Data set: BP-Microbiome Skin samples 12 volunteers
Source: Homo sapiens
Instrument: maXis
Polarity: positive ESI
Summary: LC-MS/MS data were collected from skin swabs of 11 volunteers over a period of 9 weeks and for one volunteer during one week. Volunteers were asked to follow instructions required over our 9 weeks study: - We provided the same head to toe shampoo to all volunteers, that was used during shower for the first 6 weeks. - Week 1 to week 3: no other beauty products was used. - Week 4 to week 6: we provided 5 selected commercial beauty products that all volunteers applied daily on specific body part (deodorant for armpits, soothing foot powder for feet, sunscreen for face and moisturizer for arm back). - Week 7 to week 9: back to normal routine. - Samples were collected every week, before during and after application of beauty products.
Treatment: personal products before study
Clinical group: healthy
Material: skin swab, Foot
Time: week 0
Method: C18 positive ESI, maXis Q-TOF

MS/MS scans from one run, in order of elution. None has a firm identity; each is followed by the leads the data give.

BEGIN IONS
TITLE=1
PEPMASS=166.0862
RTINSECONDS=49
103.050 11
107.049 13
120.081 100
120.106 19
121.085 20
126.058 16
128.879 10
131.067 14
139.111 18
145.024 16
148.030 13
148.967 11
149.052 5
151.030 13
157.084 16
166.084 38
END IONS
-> Ion C9H12NO2+, likely [M+H]+ of C9H11NO2; structure open. Much of the strong signal is not assigned to this ion.

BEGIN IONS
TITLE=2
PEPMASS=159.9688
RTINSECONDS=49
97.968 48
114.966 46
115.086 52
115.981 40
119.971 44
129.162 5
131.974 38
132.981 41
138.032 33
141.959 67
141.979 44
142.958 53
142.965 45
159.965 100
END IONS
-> Losses from the precursor: H2O to 141.959, CO to 131.974.

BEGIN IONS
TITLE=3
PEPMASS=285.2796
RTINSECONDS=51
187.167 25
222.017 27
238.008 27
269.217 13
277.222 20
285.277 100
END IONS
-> Ion formula probably C18H37O2+. A better scan would help confirm this.

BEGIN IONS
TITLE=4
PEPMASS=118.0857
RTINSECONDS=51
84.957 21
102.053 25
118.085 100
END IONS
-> The ion is C5H12NO2+. A better scan would help confirm this.

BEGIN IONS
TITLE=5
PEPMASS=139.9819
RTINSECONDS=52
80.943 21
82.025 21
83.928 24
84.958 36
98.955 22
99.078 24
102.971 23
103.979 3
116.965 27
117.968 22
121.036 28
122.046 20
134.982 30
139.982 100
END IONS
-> Reads as inorganic or metal-containing ion. A better scan would help confirm this. Confidence 0.76.

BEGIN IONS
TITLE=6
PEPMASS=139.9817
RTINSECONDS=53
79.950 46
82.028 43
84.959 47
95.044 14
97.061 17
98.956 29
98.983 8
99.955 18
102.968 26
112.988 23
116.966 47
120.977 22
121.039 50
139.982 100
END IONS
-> Reads as inorganic or metal-containing ion. A better scan would help confirm this. Confidence 0.72.

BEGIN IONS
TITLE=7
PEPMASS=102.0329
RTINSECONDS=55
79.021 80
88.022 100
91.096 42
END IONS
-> Ion formula probably C7H4N+. May be an in-source fragment. Much of the strong signal is not assigned to this ion.

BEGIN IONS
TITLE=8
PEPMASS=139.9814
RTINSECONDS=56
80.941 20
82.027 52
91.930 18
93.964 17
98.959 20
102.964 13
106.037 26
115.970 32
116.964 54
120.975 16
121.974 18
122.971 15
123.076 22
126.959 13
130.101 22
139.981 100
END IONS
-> Reads as inorganic or metal-containing ion. A better scan would help confirm this. Confidence 0.76.

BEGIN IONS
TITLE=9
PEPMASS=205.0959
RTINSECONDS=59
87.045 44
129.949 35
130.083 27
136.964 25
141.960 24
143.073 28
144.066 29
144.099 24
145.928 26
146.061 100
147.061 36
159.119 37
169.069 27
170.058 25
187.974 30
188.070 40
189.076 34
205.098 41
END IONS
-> The ion is C11H13N2O2+. A better scan would help confirm this.

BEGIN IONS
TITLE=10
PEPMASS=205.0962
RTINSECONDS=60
88.923 9
113.098 9
118.063 10
119.065 8
124.856 8
130.082 8
131.878 9
142.968 8
146.059 10 C9H8NO+ (loss of C2H5NO)
153.963 9
159.083 10
160.075 9 C10H10NO+ (loss of CH3NO)
170.063 9
186.959 5
188.070 100 C11H10NO2+ (loss of NH3)
189.075 13
189.939 7
205.098 18 C11H13N2O2+ precursor
END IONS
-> Ion formula probably C11H13N2O2+. Confidence 0.89.

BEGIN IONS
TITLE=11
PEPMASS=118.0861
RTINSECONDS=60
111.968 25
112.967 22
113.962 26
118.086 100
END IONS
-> Ion formula probably C5H12NO2+.

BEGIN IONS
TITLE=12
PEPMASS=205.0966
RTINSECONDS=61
101.057 9
118.065 16 C8H8N+ (loss of C3H5NO2)
126.950 9
141.957 9
146.059 17 C9H8NO+ (loss of C2H5NO)
147.025 9
147.064 10
159.092 28 C10H11N2+ (loss of CH2O2)
169.079 11
170.057 10
175.941 12
181.018 12
186.196 10
187.146 10
188.070 100 C11H10NO2+ (loss of NH3)
188.107 14
189.073 12
205.099 26 C11H13N2O2+ precursor
END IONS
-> Ion C11H13N2O2+, likely [M+H]+ of C11H12N2O2; structure open. Confidence 0.76.
Chance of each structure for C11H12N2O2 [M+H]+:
- Tryptophan, NC(Cc1c[nH]c2ccccc12)C(=O)O 0.24
- not listed 0.76

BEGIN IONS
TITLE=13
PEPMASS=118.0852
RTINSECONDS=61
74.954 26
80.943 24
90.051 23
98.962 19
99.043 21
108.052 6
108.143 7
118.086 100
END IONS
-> Ion formula probably C5H12NO2+. A better scan would help confirm this.

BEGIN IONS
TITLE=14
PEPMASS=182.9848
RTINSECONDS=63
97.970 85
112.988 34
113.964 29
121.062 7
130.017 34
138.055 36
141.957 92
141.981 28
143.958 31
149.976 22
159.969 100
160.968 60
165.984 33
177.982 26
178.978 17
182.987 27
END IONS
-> Reads as inorganic or metal-containing ion. A better scan would help confirm this. Confidence 0.78.

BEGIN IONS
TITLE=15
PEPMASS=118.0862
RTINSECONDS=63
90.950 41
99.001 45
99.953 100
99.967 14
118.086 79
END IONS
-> Ion formula probably C5H12NO2+. A better scan would help confirm this.

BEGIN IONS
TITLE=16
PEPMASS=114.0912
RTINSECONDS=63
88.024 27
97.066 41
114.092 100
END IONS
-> The ion is C6H12NO+. A better scan would help confirm this.

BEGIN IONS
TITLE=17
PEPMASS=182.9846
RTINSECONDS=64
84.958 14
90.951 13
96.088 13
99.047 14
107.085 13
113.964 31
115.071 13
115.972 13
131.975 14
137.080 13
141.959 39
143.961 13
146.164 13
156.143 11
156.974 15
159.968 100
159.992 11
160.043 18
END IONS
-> Reads as inorganic or metal-containing ion. A better scan would help confirm this. Confidence 0.78.

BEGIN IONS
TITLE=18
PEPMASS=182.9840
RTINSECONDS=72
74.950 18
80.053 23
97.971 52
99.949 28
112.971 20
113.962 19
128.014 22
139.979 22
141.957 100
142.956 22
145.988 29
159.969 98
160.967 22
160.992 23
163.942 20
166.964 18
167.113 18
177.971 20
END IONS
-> Reads as inorganic or metal-containing ion. A better scan would help confirm this. Confidence 0.78.

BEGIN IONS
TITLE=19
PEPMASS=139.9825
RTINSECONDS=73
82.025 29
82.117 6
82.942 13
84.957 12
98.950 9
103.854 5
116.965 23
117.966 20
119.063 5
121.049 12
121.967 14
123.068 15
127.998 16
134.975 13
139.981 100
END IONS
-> Reads as inorganic or metal-containing ion. A better scan would help confirm this. Confidence 0.66.

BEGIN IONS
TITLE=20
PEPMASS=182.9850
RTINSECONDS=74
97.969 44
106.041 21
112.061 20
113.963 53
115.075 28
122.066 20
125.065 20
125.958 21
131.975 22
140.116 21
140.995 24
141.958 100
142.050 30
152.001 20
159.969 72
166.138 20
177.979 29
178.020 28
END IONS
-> Reads as inorganic or metal-containing ion. A better scan would help confirm this. Confidence 0.78.

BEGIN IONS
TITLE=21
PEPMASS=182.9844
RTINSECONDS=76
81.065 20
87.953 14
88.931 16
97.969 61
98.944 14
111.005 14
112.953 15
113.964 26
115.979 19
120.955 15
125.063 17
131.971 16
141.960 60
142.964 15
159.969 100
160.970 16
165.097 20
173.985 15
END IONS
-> Reads as inorganic or metal-containing ion. A better scan would help confirm this. Confidence 0.78.

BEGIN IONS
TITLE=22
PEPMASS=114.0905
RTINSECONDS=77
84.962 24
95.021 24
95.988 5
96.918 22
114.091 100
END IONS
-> Ion formula probably C6H12NO+. A better scan would help confirm this.

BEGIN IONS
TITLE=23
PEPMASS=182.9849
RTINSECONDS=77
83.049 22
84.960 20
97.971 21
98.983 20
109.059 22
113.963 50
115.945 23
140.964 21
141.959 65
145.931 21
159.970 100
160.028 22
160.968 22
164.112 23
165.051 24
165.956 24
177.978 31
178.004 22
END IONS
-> Reads as inorganic or metal-containing ion. A better scan would help confirm this. Confidence 0.78.

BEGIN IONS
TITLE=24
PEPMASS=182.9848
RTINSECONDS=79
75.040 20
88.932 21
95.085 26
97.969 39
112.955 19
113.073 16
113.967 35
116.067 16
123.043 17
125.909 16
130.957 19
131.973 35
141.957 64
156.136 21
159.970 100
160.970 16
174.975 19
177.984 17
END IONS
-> Reads as inorganic or metal-containing ion. Confidence 0.80.

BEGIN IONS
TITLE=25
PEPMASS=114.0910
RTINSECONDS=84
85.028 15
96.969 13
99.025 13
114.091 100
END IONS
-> Ion formula probably C6H12NO+.
